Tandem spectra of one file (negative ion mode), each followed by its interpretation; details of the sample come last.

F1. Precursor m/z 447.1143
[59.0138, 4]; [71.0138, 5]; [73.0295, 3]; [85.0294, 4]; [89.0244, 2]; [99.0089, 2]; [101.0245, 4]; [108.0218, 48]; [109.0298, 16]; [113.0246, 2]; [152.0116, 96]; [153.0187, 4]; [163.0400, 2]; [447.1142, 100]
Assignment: [M-H]- of C18H24O13; a weak lead is O=C(O)c1cc(OC2OC(CO)C(O)C(O)C2OC2OCC(O)(CO)C2O)ccc1O or something close to it. Likely class: Organooxygen compounds. (p = 0.64). CE 27.5.
Fragment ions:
- 447.1142 precursor
- 153.0187 C7H5O4-
- 152.0116 C7H4O4-•
- 109.0298 C6H5O2-
- 108.0218 C6H4O2-•
- 71.0138 C3H3O2-
Chance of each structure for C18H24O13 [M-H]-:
- O=C(O)c1cc(OC2OC(CO)C(O)C(O)C2OC2OCC(O)(CO)C2O)ccc1O (0.64)
- not listed (0.36)

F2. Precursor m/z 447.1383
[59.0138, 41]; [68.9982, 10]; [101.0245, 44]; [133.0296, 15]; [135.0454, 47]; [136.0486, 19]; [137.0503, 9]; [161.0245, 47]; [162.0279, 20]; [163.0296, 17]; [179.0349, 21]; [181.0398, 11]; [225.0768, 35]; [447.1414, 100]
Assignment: Low-mass fragments fit 101.0245 C4H5O3-, 59.0138 C2H3O2-. CE 27.5.

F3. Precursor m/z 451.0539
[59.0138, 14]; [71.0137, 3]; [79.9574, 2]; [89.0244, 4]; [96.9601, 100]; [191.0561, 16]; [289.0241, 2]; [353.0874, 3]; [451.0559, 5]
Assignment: Tentative composition C16H19O13S-. (p = 0.70). CE 27.5.
Fragment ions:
- 451.0559 precursor
- 191.0561 C7H11O6-
- 96.9601 HO4S-
- 59.0138 C2H3O2-
Chance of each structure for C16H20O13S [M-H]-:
- O=C(CC(OS(=O)(=O)O)c1ccc(O)c(O)c1)OC1CC(O)(C(=O)O)CC(O)C1O (in silico) (0.11)
- not listed (0.89)

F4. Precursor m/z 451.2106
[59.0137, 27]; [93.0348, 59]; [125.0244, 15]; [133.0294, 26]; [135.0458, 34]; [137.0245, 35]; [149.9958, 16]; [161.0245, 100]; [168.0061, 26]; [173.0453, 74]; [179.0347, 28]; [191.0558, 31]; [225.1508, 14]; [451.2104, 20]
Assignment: Low-mass fragments fit 125.0244 C6H5O3-, 93.0348 C6H5O-, 59.0137 C2H3O2-. CE 27.5.

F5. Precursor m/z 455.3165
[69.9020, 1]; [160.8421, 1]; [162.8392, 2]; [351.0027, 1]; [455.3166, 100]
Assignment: Tentative composition C29H43O4-. CE 27.5.

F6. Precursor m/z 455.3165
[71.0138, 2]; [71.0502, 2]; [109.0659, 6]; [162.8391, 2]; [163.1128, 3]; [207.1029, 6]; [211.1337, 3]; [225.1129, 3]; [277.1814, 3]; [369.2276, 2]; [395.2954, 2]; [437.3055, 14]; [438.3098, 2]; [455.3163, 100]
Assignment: Tentative composition C29H43O4-. (p = 0.65). CE 27.5.
Fragment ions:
- 455.3163 precursor
- 395.2954 C27H39O2- loss of C2H4O2
- 277.1814 C17H25O3-
- 225.1129 C12H17O4-
- 211.1337 C12H19O3-
- 207.1029 C12H15O3-
- 163.1128 C11H15O-
- 109.0659 C7H9O-
- 71.0502 C4H7O-
- 71.0138 C3H3O2-

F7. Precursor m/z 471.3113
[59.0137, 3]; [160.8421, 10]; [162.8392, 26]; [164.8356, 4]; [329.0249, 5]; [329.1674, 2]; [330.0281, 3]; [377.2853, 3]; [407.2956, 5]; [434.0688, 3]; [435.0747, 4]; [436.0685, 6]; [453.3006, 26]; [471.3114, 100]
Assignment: Composition C29H43O5-; not identified further. CE 27.5.

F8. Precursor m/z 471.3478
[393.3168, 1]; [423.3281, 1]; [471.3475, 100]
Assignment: Composition C30H47O4-; not identified further. Likely class: Prenol lipids. (p = 1.00). CE 27.5.
Fragment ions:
- 471.3475 precursor
- 423.3281 C29H43O2- loss of CH4O2
- 393.3168 C28H41O- loss of C2H6O3

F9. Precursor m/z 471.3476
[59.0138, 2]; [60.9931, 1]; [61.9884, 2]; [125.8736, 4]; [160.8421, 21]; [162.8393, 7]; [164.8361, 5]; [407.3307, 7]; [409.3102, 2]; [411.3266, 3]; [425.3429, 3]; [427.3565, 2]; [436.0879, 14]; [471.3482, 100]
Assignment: Composition C30H47O4-; not identified further. CE 27.5.

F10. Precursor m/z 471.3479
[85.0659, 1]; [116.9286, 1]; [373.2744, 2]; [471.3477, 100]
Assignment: Composition C30H47O4-; not identified further. CE 27.5.

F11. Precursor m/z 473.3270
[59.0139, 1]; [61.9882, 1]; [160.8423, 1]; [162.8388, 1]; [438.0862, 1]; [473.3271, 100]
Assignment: Tentative composition C29H45O5-. CE 27.5.

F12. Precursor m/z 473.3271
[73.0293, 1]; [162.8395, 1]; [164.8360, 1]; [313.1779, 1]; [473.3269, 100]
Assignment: Tentative composition C29H45O5-. CE 27.5.

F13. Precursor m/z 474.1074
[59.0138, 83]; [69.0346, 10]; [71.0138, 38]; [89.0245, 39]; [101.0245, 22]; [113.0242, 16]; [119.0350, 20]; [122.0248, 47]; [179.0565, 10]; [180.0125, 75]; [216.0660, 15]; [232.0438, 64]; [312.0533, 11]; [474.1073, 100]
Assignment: Low-mass fragments fit 119.0350 C4H7O4-, 113.0242 C5H5O3-, 101.0245 C4H5O3-, 89.0245 C3H5O3-, 71.0138 C3H3O2-, 69.0346 C4H5O-, 59.0138 C2H3O2-. Ranked ion formulas (unconfirmed): C19H24NO11S- 0.50. CE 27.5.

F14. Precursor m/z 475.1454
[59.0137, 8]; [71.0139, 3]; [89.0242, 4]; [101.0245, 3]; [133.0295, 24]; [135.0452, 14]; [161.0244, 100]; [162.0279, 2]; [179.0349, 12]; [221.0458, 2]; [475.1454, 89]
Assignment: [M-H]- of C20H28O13; a weak lead is O=C(C=Cc1ccc(O)c(O)c1)OCC1OC(OCC(O)C(O)C(O)CO)C(O)C(O)C1O or something close to it. Likely class: Fatty Acyls. (p = 0.52). CE 27.5.
Fragment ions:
- 475.1454 precursor
- 179.0349 C9H7O4-
- 161.0244 C9H5O3-
- 135.0452 C8H7O2-
- 133.0295 C8H5O2-
- 59.0137 C2H3O2-
Chance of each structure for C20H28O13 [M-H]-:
- O=C(C=Cc1ccc(O)c(O)c1)OCC1OC(OCC(O)C(O)C(O)CO)C(O)C(O)C1O (0.30)
- not listed (0.70)

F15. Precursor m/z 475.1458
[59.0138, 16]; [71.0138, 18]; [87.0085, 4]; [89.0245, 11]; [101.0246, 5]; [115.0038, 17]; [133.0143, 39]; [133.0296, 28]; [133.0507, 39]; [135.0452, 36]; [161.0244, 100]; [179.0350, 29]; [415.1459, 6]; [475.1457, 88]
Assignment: [M-H]- of C20H28O13; a weak lead is O=C(C=Cc1ccc(O)c(O)c1)OCC1OC(OCC(O)C(O)C(O)CO)C(O)C(O)C1O or something close to it. (p = 0.52). CE 27.5.
Fragment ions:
- 475.1457 precursor
- 179.0350 C9H7O4-
- 161.0244 C9H5O3-
- 135.0452 C8H7O2-
- 133.0507 C5H9O4-
- 133.0296 C8H5O2-
- 133.0143 C4H5O5-
- 115.0038 C4H3O4-
- 101.0246 C4H5O3-
- 89.0245 C3H5O3-
- 87.0085 C3H3O3-
- 71.0138 C3H3O2-
- 59.0138 C2H3O2-
Chance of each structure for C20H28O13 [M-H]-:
- O=C(C=Cc1ccc(O)c(O)c1)OCC1OC(OCC(O)C(O)C(O)CO)C(O)C(O)C1O (0.30)
- not listed (0.70)

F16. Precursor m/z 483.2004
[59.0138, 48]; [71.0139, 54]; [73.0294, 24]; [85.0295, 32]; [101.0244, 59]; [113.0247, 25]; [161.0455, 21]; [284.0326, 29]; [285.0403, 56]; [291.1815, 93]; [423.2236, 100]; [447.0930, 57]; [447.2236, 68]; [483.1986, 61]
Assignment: [M+Cl]- of C21H36O10; probably CC1(C)C2CCC(COC3OC(COC4OCC(O)(CO)C4O)C(O)C(O)C3O)C1C2 or a near isomer. Likely class: Prenol lipids. (p = 0.75). CE 27.5.
Fragment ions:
- 483.1986 precursor
- 447.2236 C21H35O10- loss of HCl
- 423.2236 C19H35O10- loss of C2HCl
- 291.1815 C14H27O6-
- 161.0455 C6H9O5-
- 113.0247 C5H5O3-
- 101.0244 C4H5O3-
- 85.0295 C4H5O2-
- 73.0294 C3H5O2-
- 71.0139 C3H3O2-
- 59.0138 C2H3O2-
Chance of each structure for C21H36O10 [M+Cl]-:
- CC1(C)C2CCC(COC3OC(COC4OCC(O)(CO)C4O)C(O)C(O)C3O)C1C2 (0.50)
- CC1(C)C2CCC1(C)C(OC1OC(COC3OCC(O)(CO)C3O)C(O)C(O)C1O)C2 (0.07)
- CC1(C)C2CCC(C2)C1COC1OC(COC2OCC(O)(CO)C2O)C(O)C(O)C1O (0.04)
- not listed (0.39)

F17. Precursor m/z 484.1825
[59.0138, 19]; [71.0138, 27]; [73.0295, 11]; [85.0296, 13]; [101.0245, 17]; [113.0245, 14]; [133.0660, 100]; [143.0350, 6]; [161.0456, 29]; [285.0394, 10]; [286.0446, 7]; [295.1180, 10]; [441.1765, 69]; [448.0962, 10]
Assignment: Tentative composition C22H30NO11-. (p = 0.79). CE 27.5.
Fragment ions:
- 441.1765 C21H29O10- loss of HNCO
- 161.0456 C6H9O5-
- 143.0350 C6H7O4-
- 133.0660 C9H9O-
- 113.0245 C5H5O3-
- 101.0245 C4H5O3-
- 85.0296 C4H5O2-
- 73.0295 C3H5O2-
- 71.0138 C3H3O2-
- 59.0138 C2H3O2-

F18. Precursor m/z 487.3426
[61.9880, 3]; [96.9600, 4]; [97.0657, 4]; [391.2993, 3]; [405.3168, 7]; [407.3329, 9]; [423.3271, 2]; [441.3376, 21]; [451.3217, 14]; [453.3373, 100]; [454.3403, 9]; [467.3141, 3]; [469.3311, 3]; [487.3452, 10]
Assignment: Composition C30H47O5-; not identified further. CE 27.5.

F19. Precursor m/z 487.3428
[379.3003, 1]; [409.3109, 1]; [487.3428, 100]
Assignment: Composition C30H47O5-; not identified further. (p = 0.99). CE 27.5.
Fragment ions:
- 487.3428 precursor
- 409.3109 C28H41O2- loss of C2H6O3
- 379.3003 C27H39O-

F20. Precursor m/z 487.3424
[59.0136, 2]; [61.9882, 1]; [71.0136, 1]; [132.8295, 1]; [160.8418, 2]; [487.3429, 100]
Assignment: Tentative composition C30H47O5-. CE 27.5.

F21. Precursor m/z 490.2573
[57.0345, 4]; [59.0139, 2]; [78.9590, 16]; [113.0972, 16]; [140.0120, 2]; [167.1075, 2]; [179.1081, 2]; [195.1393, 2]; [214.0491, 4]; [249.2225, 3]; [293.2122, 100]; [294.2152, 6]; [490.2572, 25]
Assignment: Tentatively the lipid LPE 18:3;O (C23H42NO8P, [M-H]-). (p = 0.88). CE 27.5.
Fragment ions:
- 490.2572 precursor
- 293.2122 C18H29O3-
- 214.0491 C5H13NO6P-
- 113.0972 C7H13O-
- 78.9590 O3P-
- 57.0345 C3H5O-

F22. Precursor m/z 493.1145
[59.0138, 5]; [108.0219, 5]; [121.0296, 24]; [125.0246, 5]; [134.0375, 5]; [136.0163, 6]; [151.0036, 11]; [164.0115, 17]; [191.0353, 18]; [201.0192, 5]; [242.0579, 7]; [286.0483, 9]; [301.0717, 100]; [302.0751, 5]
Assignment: Tentative composition C26H21O10-. (p = 0.83). CE 27.5.
Fragment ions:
- 301.0717 C16H13O6-
- 191.0353 C10H7O4-
- 125.0246 C6H5O3-
- 121.0296 C7H5O2-
- 59.0138 C2H3O2-

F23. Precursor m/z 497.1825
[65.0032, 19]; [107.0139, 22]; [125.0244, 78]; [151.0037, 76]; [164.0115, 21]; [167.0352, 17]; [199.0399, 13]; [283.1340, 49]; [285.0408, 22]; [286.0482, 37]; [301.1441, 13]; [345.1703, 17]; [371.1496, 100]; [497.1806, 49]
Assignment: Ion C27H29O9-, likely [M-H]- of C27H30O9; structure open. (p = 0.95). CE 27.5.
Fragment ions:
- 497.1806 precursor
- 286.0482 C15H10O6-•
- 285.0408 C15H9O6-
- 283.1340 C18H19O3-
- 199.0399 C12H7O3-
- 167.0352 C8H7O4-
- 125.0244 C6H5O3-
- 65.0032 C4HO-

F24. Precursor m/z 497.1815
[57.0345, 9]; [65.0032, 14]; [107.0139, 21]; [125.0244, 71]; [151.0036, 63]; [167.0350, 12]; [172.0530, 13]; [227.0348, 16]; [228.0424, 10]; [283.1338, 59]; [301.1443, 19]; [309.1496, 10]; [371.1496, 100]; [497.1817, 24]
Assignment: Composition C27H29O9-; not identified further. (p = 0.97). CE 27.5.
Fragment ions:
- 497.1817 precursor
- 309.1496 C20H21O3-
- 301.1443 C18H21O4-
- 283.1338 C18H19O3-
- 227.0348 C13H7O4-
- 172.0530 C11H8O2-•
- 167.0350 C8H7O4-
- 125.0244 C6H5O3-
- 65.0032 C4HO-
- 57.0345 C3H5O-

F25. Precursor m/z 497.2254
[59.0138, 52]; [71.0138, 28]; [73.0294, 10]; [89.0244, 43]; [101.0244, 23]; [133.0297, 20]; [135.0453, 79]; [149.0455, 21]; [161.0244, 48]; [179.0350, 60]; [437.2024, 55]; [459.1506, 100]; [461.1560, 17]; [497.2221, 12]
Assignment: Low-mass fragments fit 101.0244 C4H5O3-, 89.0244 C3H5O3-, 73.0294 C3H5O2-, 71.0138 C3H3O2-, 59.0138 C2H3O2-. CE 27.5.

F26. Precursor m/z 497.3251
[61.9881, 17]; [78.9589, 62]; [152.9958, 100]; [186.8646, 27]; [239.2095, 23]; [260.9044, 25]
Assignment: Tentative composition C24H50O8P-. (p = 0.81). CE 27.5.
Fragment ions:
- 152.9958 C3H6O5P-
- 78.9589 O3P-

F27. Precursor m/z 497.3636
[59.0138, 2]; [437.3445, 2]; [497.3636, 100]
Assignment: Composition C32H49O4-; not identified further. (p = 1.00). CE 27.5.
Fragment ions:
- 497.3636 precursor
- 437.3445 C30H45O2- loss of C2H4O2
- 59.0138 C2H3O2-

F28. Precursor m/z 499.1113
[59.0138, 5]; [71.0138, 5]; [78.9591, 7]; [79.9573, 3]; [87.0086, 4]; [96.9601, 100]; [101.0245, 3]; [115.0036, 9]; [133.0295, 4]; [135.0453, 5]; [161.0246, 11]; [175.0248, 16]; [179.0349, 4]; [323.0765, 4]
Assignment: Low-mass fragments fit 115.0036 C4H3O4-. Ranked ion formulas (unconfirmed): C23H23N4O5S2- 0.12. CE 27.5.

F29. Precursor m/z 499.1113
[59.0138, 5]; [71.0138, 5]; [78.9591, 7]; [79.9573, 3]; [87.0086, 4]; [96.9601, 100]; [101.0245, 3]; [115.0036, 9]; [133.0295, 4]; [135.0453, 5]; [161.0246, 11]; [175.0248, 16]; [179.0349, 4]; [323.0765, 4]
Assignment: Low-mass fragments fit 115.0036 C4H3O4-. Ranked ion formulas (unconfirmed): C23H23N4O5S2- 0.12. CE 27.5.
